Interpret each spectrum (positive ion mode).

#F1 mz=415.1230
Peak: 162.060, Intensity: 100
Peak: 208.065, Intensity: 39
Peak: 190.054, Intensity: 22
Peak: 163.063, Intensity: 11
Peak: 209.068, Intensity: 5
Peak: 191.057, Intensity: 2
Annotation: Candidate ion formulas, none certain: C14H27N2O8S2+ 0.22. Retention time: 2.9 min.

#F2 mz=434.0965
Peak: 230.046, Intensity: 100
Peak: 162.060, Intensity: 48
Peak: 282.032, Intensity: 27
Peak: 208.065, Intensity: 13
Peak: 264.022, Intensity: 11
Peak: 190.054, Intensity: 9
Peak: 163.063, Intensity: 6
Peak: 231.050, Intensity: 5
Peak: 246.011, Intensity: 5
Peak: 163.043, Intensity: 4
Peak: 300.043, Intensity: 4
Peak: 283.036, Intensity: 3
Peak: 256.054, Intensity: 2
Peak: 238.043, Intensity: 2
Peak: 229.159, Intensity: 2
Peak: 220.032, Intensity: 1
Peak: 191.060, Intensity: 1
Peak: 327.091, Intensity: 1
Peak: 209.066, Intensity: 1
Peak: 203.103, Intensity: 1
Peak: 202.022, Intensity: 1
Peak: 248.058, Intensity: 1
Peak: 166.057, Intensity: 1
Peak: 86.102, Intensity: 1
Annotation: Candidate ion formulas, none certain: C15H21N3O10P+ 0.20. Retention time: 2.9 min.

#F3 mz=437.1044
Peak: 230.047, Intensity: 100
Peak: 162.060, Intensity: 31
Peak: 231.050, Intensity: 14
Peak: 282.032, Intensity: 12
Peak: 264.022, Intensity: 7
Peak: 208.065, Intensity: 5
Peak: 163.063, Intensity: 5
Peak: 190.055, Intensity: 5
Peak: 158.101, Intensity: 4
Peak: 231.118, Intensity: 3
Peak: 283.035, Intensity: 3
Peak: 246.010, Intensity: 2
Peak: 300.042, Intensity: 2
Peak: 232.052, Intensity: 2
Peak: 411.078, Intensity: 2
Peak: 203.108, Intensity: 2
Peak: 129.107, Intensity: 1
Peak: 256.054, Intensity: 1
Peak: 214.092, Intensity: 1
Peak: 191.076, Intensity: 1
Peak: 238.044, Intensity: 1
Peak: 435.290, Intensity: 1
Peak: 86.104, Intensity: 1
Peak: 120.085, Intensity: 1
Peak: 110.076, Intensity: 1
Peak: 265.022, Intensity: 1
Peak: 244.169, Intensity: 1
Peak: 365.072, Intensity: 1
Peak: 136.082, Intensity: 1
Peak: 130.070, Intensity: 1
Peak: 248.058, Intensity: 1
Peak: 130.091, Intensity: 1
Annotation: Candidate ion formulas, none certain: C19H21N2O8S+ 0.11. Retention time: 2.9 min.

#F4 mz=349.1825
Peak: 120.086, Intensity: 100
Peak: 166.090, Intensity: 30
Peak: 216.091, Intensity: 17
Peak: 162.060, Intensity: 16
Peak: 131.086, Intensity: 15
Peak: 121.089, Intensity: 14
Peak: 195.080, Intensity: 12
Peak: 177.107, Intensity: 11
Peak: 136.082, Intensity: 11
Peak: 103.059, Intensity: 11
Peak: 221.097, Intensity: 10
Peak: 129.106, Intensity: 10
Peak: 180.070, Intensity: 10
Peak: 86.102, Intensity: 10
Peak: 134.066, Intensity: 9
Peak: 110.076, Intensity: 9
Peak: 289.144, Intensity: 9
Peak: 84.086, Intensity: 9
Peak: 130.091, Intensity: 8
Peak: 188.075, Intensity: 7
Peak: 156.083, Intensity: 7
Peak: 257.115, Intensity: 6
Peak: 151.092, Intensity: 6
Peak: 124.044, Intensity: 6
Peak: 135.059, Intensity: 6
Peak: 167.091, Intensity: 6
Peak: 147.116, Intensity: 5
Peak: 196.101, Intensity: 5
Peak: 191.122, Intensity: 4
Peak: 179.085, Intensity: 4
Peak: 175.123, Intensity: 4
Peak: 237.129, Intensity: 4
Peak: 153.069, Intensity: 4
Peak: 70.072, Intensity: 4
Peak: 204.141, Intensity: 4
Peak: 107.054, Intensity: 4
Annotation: Low-mass fragments fit 156.083 C11H10N+, 131.086 C10H11+. Retention time: 2.9 min.

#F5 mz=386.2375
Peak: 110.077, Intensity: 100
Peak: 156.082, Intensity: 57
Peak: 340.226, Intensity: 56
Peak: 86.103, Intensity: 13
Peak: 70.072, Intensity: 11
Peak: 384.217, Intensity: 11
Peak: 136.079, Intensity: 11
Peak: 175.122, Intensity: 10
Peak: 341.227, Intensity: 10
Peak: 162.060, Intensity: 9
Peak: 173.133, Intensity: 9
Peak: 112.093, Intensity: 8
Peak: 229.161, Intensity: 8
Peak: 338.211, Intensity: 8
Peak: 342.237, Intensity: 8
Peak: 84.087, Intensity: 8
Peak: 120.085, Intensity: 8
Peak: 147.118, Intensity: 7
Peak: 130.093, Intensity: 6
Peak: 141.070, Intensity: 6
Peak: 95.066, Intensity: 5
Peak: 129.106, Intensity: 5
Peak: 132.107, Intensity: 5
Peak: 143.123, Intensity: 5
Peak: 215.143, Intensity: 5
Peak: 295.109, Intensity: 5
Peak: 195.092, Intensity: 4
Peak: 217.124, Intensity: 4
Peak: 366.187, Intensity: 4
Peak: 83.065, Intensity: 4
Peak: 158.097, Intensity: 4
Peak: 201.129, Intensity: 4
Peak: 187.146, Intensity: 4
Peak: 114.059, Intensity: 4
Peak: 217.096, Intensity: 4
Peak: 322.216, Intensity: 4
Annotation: Low-mass fragments fit 156.082 C11H10N+, 147.118 C11H15+. Retention time: 2.9 min.

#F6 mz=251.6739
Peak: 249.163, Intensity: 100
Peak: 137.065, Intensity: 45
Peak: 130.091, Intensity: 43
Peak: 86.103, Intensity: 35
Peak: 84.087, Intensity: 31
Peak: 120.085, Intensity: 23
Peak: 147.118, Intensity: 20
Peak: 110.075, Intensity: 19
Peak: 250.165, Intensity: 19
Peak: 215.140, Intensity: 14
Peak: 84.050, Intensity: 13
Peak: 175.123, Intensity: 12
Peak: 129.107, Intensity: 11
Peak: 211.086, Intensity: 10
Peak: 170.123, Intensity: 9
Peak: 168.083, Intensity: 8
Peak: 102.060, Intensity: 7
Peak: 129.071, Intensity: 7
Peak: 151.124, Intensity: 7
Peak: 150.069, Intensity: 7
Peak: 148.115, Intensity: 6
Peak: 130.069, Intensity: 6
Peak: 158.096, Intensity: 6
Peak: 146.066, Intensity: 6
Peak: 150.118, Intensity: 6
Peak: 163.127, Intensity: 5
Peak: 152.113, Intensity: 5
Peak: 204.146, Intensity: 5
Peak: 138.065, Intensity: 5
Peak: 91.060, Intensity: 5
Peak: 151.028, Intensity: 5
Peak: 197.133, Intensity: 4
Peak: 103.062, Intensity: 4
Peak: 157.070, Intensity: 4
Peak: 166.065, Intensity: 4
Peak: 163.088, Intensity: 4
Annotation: No confident match or formula. Retention time: 3.0 min.

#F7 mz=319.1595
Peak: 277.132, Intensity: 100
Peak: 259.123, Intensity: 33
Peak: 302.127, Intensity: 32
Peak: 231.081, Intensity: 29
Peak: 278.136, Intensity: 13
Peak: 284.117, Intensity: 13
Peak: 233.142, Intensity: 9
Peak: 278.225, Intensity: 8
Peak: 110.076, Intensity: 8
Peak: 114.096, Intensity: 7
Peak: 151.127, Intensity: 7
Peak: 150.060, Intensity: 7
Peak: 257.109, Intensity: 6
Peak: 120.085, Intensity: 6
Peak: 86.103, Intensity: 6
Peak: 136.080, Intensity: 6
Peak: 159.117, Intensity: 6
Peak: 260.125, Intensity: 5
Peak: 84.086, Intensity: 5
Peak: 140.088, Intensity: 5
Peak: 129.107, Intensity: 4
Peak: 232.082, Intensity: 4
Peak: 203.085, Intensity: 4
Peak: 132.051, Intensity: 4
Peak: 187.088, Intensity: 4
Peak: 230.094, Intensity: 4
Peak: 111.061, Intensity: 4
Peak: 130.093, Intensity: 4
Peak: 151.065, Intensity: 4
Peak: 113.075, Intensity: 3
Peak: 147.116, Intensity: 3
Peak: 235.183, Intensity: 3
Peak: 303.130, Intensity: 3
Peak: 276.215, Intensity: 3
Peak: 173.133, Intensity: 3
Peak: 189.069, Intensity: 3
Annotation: Reads as metal adduct ion. Confidence 0.55. Retention time: 3.0 min.

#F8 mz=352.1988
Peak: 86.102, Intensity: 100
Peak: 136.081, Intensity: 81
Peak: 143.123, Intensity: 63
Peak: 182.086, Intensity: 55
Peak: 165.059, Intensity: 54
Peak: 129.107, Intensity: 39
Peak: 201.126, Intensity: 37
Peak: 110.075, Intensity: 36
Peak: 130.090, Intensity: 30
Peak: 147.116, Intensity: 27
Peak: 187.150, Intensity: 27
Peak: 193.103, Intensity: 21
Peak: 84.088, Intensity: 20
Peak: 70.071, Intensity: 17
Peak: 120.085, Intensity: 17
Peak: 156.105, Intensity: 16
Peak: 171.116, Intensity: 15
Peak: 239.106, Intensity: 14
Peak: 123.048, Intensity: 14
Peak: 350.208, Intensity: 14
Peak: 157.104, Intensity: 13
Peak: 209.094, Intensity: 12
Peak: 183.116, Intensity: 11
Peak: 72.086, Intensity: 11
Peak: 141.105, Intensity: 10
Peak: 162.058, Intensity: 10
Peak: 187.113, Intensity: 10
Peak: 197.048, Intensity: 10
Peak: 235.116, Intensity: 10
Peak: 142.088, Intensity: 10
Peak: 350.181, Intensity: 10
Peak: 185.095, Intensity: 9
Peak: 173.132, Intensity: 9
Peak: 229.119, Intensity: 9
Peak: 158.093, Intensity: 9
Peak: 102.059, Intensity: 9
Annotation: Low-mass fragments fit 142.088 C7H12NO2+, 141.105 C7H13N2O+. Retention time: 3.0 min.

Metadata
Sample origin: Mus musculus
MS platform: impact
Treatment: Trypanosoma cruzi infection (CL+Luc)
Material: feces
Time: day 35 post-infection
Extract: 50% methanol
Health: Chagas disease (infected)
Method: LC-MS C18 positive ESI, maXis Impact
Infection phase: post
Latitude and longitude as deposited: 32.84 N, 117.26 W
Keywords: Chagas, fecal, Trypanosoma cruzi
Repository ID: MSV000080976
